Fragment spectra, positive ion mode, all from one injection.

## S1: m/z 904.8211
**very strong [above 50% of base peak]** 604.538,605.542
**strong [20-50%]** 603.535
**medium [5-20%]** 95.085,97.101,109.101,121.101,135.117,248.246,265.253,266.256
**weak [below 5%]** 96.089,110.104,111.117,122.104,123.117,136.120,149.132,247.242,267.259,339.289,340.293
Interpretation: Ion formula C57H108NO6+; adduct and structure open. The selected precursor is its M+2 isotope peak. It comes off at 28.2 min.

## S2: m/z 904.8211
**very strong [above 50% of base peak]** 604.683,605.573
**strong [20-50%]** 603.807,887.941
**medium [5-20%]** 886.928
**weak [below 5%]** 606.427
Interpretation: Ion formula probably C57H108NO6+. The selected precursor is its M+2 isotope peak. It comes off at 28.2 min.

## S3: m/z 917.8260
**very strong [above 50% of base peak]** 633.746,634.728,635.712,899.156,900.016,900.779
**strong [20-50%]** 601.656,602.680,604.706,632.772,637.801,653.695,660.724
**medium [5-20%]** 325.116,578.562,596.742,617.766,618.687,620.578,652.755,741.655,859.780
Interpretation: Ion formula probably C57H109N2O6+. Another ion of the same compound would help confirm this. It comes off at 28.2 min.

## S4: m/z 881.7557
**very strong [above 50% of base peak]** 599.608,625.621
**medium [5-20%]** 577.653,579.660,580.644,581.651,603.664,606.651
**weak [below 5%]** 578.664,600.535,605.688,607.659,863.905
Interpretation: Likely formula C55H102O6 ([M+Na]+, ion C55H102NaO6+). Likely class: Glycerolipids. A better scan would help confirm this. It comes off at 28.2 min.
Peaks: 599.608 C40H80NaO+

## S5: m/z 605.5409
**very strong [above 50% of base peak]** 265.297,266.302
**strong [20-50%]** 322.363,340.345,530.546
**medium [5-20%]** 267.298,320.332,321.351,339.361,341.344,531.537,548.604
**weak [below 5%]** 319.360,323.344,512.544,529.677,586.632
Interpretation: Ion formula probably C39H71O4+. The selected precursor is its M+2 isotope peak. It comes off at 28.3 min.

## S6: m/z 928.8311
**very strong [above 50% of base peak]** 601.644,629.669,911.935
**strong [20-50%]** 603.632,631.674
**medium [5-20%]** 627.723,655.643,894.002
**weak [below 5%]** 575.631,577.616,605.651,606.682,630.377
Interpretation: Ion formula probably C59H110NO6+. It comes off at 28.3 min.

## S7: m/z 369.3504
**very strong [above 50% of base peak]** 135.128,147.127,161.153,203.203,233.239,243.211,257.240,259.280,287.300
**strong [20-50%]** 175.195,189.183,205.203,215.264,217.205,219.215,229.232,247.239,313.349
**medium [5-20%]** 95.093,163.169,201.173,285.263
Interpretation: Ion formula probably C27H45+. A better scan would help confirm this. Much of the strong signal is not assigned to this ion. It comes off at 28.3 min.

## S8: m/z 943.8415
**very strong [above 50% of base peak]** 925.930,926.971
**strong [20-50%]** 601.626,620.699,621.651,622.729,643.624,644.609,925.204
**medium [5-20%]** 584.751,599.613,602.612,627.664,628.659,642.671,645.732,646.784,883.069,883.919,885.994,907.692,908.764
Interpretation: Ion formula probably C59H111N2O6+. Another ion of the same compound would help confirm this. It comes off at 28.4 min.

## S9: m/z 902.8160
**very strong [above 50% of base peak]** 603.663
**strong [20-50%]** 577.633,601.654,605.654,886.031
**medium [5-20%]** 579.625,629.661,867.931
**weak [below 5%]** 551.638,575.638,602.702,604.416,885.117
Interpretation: Ion formula C57H108NO6+; adduct and structure open. It comes off at 28.4 min.

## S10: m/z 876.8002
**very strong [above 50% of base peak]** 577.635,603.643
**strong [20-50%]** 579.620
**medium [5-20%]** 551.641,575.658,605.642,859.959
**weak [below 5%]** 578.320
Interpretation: Ion formula C55H106NO6+; adduct and structure open. A better scan would help confirm this. It comes off at 28.4 min.

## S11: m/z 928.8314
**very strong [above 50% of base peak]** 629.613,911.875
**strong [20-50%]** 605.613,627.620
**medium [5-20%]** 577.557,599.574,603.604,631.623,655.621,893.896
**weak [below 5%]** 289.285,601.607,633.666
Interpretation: Ion formula probably C59H110NO6+. A better scan would help confirm this. It comes off at 28.4 min.

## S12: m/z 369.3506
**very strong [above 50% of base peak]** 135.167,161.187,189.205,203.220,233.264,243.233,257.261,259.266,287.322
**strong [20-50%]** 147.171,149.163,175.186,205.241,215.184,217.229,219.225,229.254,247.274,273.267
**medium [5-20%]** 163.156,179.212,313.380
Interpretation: Ion formula probably C27H45+. A better scan would help confirm this. Much of the strong signal is not assigned to this ion. It comes off at 28.5 min.

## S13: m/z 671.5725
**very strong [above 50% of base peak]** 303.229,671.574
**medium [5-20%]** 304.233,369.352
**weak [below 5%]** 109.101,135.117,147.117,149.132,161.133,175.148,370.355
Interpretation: A weak lead: CE 18:2, C45H76O2, [M+Na]+. It comes off at 28.5 min.
Peaks: 671.574 C45H76NaO2+ precursor; 369.352 C27H45+; 303.229 C18H32NaO2+; 161.133 C12H17+; 147.117 C11H15+

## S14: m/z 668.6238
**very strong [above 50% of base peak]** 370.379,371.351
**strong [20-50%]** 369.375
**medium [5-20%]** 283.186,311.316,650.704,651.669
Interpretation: Ion formula probably C45H80NO2+. The selected precursor is its M+2 isotope peak. It comes off at 28.5 min.

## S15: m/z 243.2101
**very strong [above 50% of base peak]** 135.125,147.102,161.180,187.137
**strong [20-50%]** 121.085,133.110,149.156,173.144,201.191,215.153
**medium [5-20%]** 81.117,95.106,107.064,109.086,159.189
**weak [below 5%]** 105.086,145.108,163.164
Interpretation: Ion formula C18H27+; adduct and structure open. A better scan would help confirm this. Much of the strong signal is not assigned to this ion. It comes off at 28.5 min.

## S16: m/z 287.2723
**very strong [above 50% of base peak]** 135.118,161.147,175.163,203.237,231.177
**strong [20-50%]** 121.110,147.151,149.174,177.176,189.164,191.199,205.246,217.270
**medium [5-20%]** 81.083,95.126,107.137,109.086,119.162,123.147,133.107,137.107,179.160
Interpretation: Ion formula C21H35+; adduct and structure open. A better scan would help confirm this. Much of the strong signal is not assigned to this ion. It comes off at 28.6 min.

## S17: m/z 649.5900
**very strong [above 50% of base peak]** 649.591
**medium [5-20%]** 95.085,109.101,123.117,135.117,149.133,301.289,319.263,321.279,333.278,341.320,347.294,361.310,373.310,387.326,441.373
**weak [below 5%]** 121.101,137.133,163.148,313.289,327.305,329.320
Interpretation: Ion formula probably C45H77O2+. It comes off at 28.6 min.
Peaks: 649.591 C45H77O2+ precursor; 441.373 C30H49O2+; 387.326 C26H43O2+; 373.310 C25H41O2+; 361.310 C24H41O2+; 347.294 C23H39O2+; 341.320 C25H41+; 333.278 C22H37O2+; 329.320 C24H41+; 327.305 C24H39+; 321.279 C21H37O2+; 319.263 C21H35O2+; 313.289 C23H37+; 301.289 C22H37+; 163.148 C12H19+; 149.133 C11H17+; 137.133 C10H17+; 135.117 C10H15+; 123.117 C9H15+; 121.101 C9H13+; 109.101 C8H13+; 95.085 C7H11+

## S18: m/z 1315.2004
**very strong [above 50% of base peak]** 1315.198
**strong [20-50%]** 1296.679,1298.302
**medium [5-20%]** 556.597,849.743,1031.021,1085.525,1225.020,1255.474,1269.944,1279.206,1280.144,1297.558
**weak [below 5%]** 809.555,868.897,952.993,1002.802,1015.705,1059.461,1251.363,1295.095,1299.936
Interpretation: Ion formula C90H156NO4+; adduct and structure open. Another ion of the same compound would help confirm this. It comes off at 28.7 min.

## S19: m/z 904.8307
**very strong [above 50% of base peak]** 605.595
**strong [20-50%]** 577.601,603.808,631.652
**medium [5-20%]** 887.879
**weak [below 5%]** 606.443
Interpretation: Ion formula probably C57H110NO6+. It comes off at 28.7 min.

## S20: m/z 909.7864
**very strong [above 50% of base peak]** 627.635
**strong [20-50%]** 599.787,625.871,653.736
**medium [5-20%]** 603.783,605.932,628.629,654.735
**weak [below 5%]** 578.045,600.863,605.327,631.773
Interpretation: Ion formula C57H106NaO6+; adduct and structure open. A better scan would help confirm this. It comes off at 28.7 min.

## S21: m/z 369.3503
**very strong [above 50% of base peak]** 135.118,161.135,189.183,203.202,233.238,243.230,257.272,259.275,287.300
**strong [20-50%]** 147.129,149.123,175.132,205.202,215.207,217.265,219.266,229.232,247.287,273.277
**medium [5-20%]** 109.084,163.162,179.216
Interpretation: Ion formula probably C27H45+. A better scan would help confirm this. Much of the strong signal is not assigned to this ion. It comes off at 28.7 min.

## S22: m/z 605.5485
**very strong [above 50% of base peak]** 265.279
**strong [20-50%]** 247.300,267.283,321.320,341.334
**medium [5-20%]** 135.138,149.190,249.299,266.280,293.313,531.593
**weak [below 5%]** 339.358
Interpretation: Ion formula probably C39H73O4+. A better scan would help confirm this. It comes off at 28.8 min.

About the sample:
Sample origin: Homo sapiens
Instrument: LTQ Velos ETD
Clinical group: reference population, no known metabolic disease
Material: blood plasma
Method: LC-MS/MS lipidomics positive mode
Data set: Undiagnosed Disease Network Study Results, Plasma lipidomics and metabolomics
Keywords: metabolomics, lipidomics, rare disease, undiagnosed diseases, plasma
